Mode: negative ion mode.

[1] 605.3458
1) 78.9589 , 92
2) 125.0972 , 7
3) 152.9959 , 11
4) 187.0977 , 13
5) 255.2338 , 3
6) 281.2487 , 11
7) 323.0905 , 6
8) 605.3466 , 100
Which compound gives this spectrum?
A weak lead: PA 27:2;O2, C30H55O10P, [M-H]-. Confidence 0.54.
Peak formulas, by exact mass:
- 78.9589: O3P-
- 125.0972: C8H13O-
- 152.9959: C3H6O5P-
- 187.0977: C9H15O4-
- 281.2487: C18H33O2-
- 323.0905: C12H20O8P-
- 605.3466: C30H54O10P- precursor

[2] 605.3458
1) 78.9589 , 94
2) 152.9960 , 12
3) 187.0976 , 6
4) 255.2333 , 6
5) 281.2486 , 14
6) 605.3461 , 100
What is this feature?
A weak lead: PA 27:2;O2, C30H55O10P, [M-H]-. Confidence 0.63.
Peak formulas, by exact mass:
- 78.9589: O3P-
- 152.9960: C3H6O5P-
- 187.0976: C9H15O4-
- 255.2333: C16H31O2-
- 281.2486: C18H33O2-
- 605.3461: C30H54O10P- precursor

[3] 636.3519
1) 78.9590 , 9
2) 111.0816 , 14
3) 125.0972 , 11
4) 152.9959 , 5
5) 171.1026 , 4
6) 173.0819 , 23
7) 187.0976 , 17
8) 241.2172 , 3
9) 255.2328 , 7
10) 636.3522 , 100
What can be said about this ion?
Candidate ion formulas, none certain: C30H55NO11P- (100% of fragment height). The first would be C30H56NO11P as [M-H]-. Assuming C30H55NO11P-: peaks explained: 255.2328 C16H31O2-, 241.2172 C15H29O2-, 187.0976 C9H15O4-, 173.0819 C8H13O4-, 171.1026 C9H15O3-, 152.9959 C3H6O5P-, 125.0972 C8H13O-, 111.0816 C7H11O-, 78.9590 O3P-.
